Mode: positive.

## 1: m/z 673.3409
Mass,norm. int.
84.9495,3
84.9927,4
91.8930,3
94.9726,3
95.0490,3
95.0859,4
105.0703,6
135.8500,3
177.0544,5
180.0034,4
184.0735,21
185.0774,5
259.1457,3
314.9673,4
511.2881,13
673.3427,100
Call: Neutral losses: C6H10O5 to 511.2881. Small ions: 105.0703 C8H9+, 95.0859 C7H11+, 95.0490 C6H7O+. RT 9.1 min.

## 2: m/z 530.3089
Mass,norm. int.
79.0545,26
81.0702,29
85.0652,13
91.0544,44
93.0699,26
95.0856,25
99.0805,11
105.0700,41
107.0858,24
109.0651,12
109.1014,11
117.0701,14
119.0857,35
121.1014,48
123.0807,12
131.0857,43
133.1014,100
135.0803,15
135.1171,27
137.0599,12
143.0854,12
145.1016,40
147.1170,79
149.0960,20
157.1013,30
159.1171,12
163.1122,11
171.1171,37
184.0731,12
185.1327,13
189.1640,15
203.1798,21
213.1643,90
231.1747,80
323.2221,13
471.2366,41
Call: Ion formula probably C28H45NNaO7+. Another ion of the same compound would help confirm this. RT 9.1 min.
Annotated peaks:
- 471.2366: C25H36NaO7+ (C3H9N lost)
- 323.2221: C19H31O4+
- 231.1747: C16H23O+
- 213.1643: C16H21+
- 203.1798: C15H23+
- 189.1640: C14H21+
- 185.1327: C14H17+
- 184.0731: C10H11NNaO+
- 171.1171: C13H15+
- 163.1122: C11H15O+
- 159.1171: C12H15+
- 157.1013: C12H13+
- 149.0960: C10H13O+
- 147.1170: C11H15+
- 145.1016: C11H13+
- 143.0854: C11H11+
- 137.0599: C8H9O2+
- 135.1171: C10H15+
- 135.0803: C9H11O+
- 133.1014: C10H13+
- 131.0857: C10H11+
- 123.0807: C8H11O+
- 121.1014: C9H13+
- 119.0857: C9H11+
- 117.0701: C9H9+
- 109.1014: C8H13+
- 109.0651: C7H9O+
- 107.0858: C8H11+
- 105.0700: C8H9+
- 99.0805: C6H11O+
- 95.0856: C7H11+
- 93.0699: C7H9+
- 91.0544: C7H7+
- 85.0652: C5H9O+
- 81.0702: C6H9+
- 79.0545: C6H7+

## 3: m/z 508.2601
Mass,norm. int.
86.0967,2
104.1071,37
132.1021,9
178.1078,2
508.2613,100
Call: Candidate ion formulas, none certain: C19H42NO14+ (score 0.54, explains 94%). Small ions: 132.1021 C6H14NO2+, 104.1071 C5H14NO+. Commonly read as 104.1071 (choline), though other structures fit. RT 9.1 min.

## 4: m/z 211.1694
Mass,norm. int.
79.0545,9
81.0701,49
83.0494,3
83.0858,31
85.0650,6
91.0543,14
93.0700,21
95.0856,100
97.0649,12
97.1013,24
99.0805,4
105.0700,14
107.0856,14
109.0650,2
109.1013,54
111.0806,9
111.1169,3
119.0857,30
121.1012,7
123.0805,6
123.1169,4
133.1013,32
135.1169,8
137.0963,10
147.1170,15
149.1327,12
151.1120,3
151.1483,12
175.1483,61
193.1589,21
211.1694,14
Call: Probably FA 13:1;O, C13H24O3, as [M+H-H2O]+. RT 9.2 min.
Annotated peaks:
- 211.1694: precursor
- 193.1589: C13H21O+ (H2O lost)
- 175.1483: C13H19+ (2 H2O lost)
- 151.1483: C11H19+ (C2H4O2 lost)
- 149.1327: C11H17+ (C2H6O2 lost)
- 147.1170: C11H15+ (C2H8O2 lost)
- 137.0963: C9H13O+ (C4H10O lost)
- 135.1169: C10H15+ (C3H8O2 lost)
- 133.1013: C10H13+ (C3H10O2 lost)
- 123.1169: C9H15+ (C4H8O2 lost)
- 123.0805: C8H11O+ (C5H12O lost)
- 121.1012: C9H13+ (C4H10O2 lost)
- 111.0806: C7H11O+
- 109.1013: C8H13+
- 107.0856: C8H11+
- 105.0700: C8H9+
- 97.1013: C7H13+
- 97.0649: C6H9O+
- 95.0856: C7H11+
- 93.0700: C7H9+
- 91.0543: C7H7+
- 85.0650: C5H9O+
- 83.0858: C6H11+
- 81.0701: C6H9+
- 79.0545: C6H7+

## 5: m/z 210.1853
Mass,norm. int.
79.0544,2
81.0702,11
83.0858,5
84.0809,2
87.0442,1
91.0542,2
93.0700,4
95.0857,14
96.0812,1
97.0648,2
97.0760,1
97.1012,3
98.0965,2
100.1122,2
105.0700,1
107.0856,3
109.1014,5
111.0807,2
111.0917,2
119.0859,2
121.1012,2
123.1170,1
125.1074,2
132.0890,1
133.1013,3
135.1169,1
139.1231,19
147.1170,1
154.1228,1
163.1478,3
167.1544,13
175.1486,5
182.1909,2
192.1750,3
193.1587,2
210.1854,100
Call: Ion formula C13H24NO+; adduct and structure open. RT 9.2 min.
Annotated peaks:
- 210.1854: precursor
- 193.1587: C13H21O+ (NH3 lost)
- 192.1750: C13H22N+ (H2O lost)
- 182.1909: C12H24N+ (CO lost)
- 175.1486: C13H19+ (H2O + NH3 lost)
- 163.1478: C12H19+ (CH5NO lost)
- 154.1228: C9H16NO+ (C4H8 lost)
- 147.1170: C11H15+ (C2H9NO lost)
- 135.1169: C10H15+ (C3H9NO lost)
- 133.1013: C10H13+ (C3H11NO lost)
- 123.1170: C9H15+ (C4H9NO lost)
- 121.1012: C9H13+ (C4H11NO lost)
- 111.0807: C7H11O+ (C6H13N lost)
- 109.1014: C8H13+
- 107.0856: C8H11+
- 105.0700: C8H9+
- 100.1122: C6H14N+
- 98.0965: C6H12N+
- 97.1012: C7H13+
- 97.0648: C6H9O+
- 96.0812: C6H10N+
- 95.0857: C7H11+
- 93.0700: C7H9+
- 91.0542: C7H7+
- 84.0809: C5H10N+
- 83.0858: C6H11+
- 81.0702: C6H9+
- 79.0544: C6H7+

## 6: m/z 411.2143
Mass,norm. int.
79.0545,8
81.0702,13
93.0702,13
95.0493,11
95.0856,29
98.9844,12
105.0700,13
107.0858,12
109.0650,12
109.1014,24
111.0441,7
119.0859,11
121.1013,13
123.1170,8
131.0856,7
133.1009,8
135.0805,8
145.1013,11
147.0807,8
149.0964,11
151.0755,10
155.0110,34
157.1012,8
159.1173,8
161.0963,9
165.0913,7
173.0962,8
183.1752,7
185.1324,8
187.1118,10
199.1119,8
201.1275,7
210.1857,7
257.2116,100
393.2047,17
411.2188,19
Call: Ion formula probably C23H32NaO5+. RT 9.2 min.
Annotated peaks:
- 411.2188: precursor
- 393.2047: C23H30NaO4+ (H2O lost)
- 257.2116: C15H29O3+
- 201.1275: C14H17O+
- 199.1119: C14H15O+
- 187.1118: C13H15O+
- 185.1324: C14H17+
- 183.1752: C12H23O+
- 173.0962: C12H13O+
- 165.0913: C10H13O2+
- 161.0963: C11H13O+
- 159.1173: C12H15+
- 157.1012: C12H13+
- 151.0755: C9H11O2+
- 149.0964: C10H13O+
- 147.0807: C10H11O+
- 145.1013: C11H13+
- 135.0805: C9H11O+
- 133.1009: C10H13+
- 131.0856: C10H11+
- 123.1170: C9H15+
- 121.1013: C9H13+
- 119.0859: C9H11+
- 111.0441: C6H7O2+
- 109.1014: C8H13+
- 109.0650: C7H9O+
- 107.0858: C8H11+
- 105.0700: C8H9+
- 95.0856: C7H11+
- 95.0493: C6H7O+
- 93.0702: C7H9+
- 81.0702: C6H9+
- 79.0545: C6H7+
Ranked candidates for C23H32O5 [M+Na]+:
- Bimatoprost Acid, O=C(O)CCCC=CCC1C(O)CC(O)C1C=CC(O)CCc1ccccc1: 24%
- something else: 76%

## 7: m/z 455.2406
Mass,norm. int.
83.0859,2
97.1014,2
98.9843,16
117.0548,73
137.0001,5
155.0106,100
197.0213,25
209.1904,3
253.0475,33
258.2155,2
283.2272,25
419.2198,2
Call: Probably LPG 14:1, C20H39O9P, as [M+H]+. RT 9.2 min.
Annotated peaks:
- 283.2272: C17H31O3+
- 253.0475: C8H14O7P+
- 197.0213: C5H10O6P+
- 155.0106: C3H8O5P+
- 137.0001: C3H6O4P+
- 117.0548: C5H9O3+
- 98.9843: H4O4P+

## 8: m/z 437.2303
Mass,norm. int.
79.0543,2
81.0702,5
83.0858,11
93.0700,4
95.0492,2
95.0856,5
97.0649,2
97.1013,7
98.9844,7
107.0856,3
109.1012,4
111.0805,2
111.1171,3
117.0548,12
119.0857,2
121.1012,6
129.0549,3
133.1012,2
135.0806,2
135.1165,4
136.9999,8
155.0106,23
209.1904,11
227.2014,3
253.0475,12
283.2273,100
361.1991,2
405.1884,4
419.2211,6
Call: Ion formula probably C20H38O8P+. RT 9.2 min.
Annotated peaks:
- 419.2211: C20H36O7P+ (H2O lost)
- 283.2273: C17H31O3+
- 253.0475: C8H14O7P+
- 209.1904: C14H25O+
- 155.0106: C3H8O5P+
- 136.9999: C3H6O4P+
- 121.1012: C9H13+
- 117.0548: C5H9O3+
- 98.9844: H4O4P+
- 97.1013: C7H13+
- 95.0856: C7H11+
- 83.0858: C6H11+
- 81.0702: C6H9+

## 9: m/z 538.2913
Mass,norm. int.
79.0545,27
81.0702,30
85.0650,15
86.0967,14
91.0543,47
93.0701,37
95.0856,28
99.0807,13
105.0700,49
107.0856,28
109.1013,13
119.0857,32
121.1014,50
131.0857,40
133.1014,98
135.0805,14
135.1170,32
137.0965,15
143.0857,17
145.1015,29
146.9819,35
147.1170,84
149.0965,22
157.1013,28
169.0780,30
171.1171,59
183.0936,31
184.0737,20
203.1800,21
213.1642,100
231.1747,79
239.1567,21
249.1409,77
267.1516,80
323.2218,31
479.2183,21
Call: A weak lead: LPC 18:4, C26H46NO7P, [M+Na]+. RT 9.3 min.
Annotated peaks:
- 479.2183: C23H37NaO7P+ (C3H9N lost)
- 323.2218: C19H31O4+
- 231.1747: C16H23O+
- 213.1642: C16H21+
- 203.1800: C15H23+
- 171.1171: C13H15+
- 157.1013: C12H13+
- 149.0965: C10H13O+
- 147.1170: C11H15+
- 146.9819: C2H5NaO4P+
- 145.1015: C11H13+
- 143.0857: C11H11+
- 137.0965: C9H13O+
- 135.1170: C10H15+
- 135.0805: C9H11O+
- 133.1014: C10H13+
- 131.0857: C10H11+
- 121.1014: C9H13+
- 119.0857: C9H11+
- 109.1013: C8H13+
- 107.0856: C8H11+
- 105.0700: C8H9+
- 99.0807: C6H11O+
- 95.0856: C7H11+
- 93.0701: C7H9+
- 91.0543: C7H7+
- 86.0967: C5H12N+
- 85.0650: C5H9O+
- 81.0702: C6H9+
- 79.0545: C6H7+

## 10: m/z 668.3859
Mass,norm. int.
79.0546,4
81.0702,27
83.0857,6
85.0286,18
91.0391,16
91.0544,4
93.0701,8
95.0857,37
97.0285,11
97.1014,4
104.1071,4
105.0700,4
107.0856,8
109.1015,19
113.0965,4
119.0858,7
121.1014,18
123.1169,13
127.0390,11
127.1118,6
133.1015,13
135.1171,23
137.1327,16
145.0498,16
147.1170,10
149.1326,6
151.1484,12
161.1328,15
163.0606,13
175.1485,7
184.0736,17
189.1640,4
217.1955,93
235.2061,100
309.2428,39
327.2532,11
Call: Ion formula probably C31H58NO14+. RT 9.3 min.
Annotated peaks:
- 327.2532: C19H35O4+
- 309.2428: C19H33O3+
- 235.2061: C16H27O+
- 217.1955: C16H25+
- 189.1640: C14H21+
- 184.0736: C9H12O4+•
- 175.1485: C13H19+
- 163.0606: C6H11O5+
- 161.1328: C12H17+
- 151.1484: C11H19+
- 149.1326: C11H17+
- 147.1170: C11H15+
- 145.0498: C6H9O4+
- 137.1327: C10H17+
- 135.1171: C10H15+
- 133.1015: C10H13+
- 127.1118: C8H15O+
- 127.0390: C6H7O3+
- 123.1169: C9H15+
- 121.1014: C9H13+
- 119.0858: C9H11+
- 113.0965: C7H13O+
- 109.1015: C8H13+
- 107.0856: C8H11+
- 105.0700: C8H9+
- 97.1014: C7H13+
- 97.0285: C5H5O2+
- 95.0857: C7H11+
- 93.0701: C7H9+
- 91.0544: C7H7+
- 91.0391: C3H7O3+
- 85.0286: C4H5O2+
- 83.0857: C6H11+
- 81.0702: C6H9+
- 79.0546: C6H7+

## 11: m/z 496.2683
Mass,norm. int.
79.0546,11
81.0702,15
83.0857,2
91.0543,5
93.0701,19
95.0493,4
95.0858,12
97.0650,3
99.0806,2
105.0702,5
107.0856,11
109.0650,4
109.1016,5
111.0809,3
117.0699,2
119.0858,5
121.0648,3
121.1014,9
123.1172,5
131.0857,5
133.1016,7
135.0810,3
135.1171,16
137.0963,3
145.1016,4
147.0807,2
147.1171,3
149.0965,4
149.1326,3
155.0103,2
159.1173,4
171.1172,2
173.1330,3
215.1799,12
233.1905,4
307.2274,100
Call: Ion formula probably C22H43NO9P+. Another ion of the same compound would help confirm this. RT 9.4 min.
Annotated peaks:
- 307.2274: C19H31O3+
- 215.1799: C16H23+
- 159.1173: C12H15+
- 145.1016: C11H13+
- 135.1171: C10H15+
- 133.1016: C10H13+
- 131.0857: C10H11+
- 123.1172: C9H15+
- 121.1014: C9H13+
- 119.0858: C9H11+
- 109.1016: C8H13+
- 107.0856: C8H11+
- 105.0702: C8H9+
- 95.0858: C7H11+
- 93.0701: C7H9+
- 91.0543: C7H7+
- 81.0702: C6H9+
- 79.0546: C6H7+

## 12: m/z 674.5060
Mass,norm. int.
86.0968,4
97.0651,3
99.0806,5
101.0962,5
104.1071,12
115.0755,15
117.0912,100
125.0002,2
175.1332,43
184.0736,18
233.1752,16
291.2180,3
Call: Likely PPG (11), CC(O)COC(C)COC(C)COC(C)COC(C)COC(C)COC(C)COC(C)COC(C)COC(C)COC(C)CO or a close isomer (C33H68O12, [M+NH4]+). Class: Organooxygen compounds. RT 9.4 min.
Annotated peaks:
- 233.1752: C12H25O4+
- 184.0736: C9H12O4+•
- 175.1332: C9H19O3+
- 117.0912: C6H13O2+
- 115.0755: C6H11O2+
- 101.0962: C6H13O+
- 99.0806: C6H11O+
Ranked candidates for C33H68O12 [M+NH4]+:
- PPG (11), CC(O)COC(C)COC(C)COC(C)COC(C)COC(C)COC(C)COC(C)COC(C)COC(C)COC(C)CO: 43%
- something else: 57%

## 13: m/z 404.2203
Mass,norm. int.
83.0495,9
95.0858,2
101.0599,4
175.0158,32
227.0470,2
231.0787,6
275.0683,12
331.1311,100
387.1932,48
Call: Reads as metal adduct ion. RT 9.4 min.

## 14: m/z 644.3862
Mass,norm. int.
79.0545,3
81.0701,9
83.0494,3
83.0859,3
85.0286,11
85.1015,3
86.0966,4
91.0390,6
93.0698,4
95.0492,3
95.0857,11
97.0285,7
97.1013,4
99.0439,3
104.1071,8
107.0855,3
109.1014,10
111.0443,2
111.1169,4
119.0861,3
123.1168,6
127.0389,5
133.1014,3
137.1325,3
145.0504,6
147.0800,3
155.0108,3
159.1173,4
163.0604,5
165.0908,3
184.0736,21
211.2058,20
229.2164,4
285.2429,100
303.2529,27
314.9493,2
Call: Ion formula probably C29H58NO14+. RT 9.4 min.
Annotated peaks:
- 303.2529: C17H35O4+
- 285.2429: C17H33O3+
- 229.2164: C14H29O2+
- 211.2058: C14H27O+
- 184.0736: C9H12O4+•
- 163.0604: C6H11O5+
- 145.0504: C6H9O4+
- 127.0389: C6H7O3+
- 123.1168: C9H15+
- 109.1014: C8H13+
- 97.1013: C7H13+
- 97.0285: C5H5O2+
- 95.0857: C7H11+
- 93.0698: C7H9+
- 91.0390: C3H7O3+
- 85.0286: C4H5O2+
- 81.0701: C6H9+

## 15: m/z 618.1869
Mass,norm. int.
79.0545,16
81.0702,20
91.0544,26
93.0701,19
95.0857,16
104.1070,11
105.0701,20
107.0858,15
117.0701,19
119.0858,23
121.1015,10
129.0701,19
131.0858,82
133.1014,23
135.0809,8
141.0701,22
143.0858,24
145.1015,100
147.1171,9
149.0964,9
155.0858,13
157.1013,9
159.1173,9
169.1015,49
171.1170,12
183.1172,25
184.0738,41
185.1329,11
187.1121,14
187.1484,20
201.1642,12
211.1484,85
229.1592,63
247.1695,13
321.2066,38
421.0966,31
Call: Candidate ion formulas, none certain: C22H36NO19+ (score 0.25, explains 95%). Small ions: 171.1170 C13H15+, 169.1015 C13H13+, 159.1173 C12H15+, 157.1013 C12H13+, 155.0858 C12H11+, 149.0964 C10H13O+, 147.1171 C11H15+, 145.1015 C11H13+, 143.0858 C11H11+, 141.0701 C11H9+, 135.0809 C9H11O+, 133.1014 C10H13+, 131.0858 C10H11+, 129.0701 C10H9+, 121.1015 C9H13+, 119.0858 C9H11+, 117.0701 C9H9+, 107.0858 C8H11+, 105.0701 C8H9+, 104.1070 C5H14NO+, 95.0857 C7H11+, 93.0701 C7H9+, 91.0544 C7H7+, 81.0702 C6H9+, 79.0545 C6H7+. Commonly read as 91.0544 (benzyl or tropylium), though other structures fit. RT 9.4 min.

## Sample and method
Source given for the study: Ocean Environmental Samples
Instrument: Q Exactive
Method: Q Exactive
Dataset: 220420 EcoHABMBARI0421 EnvMetabOrbi
Repository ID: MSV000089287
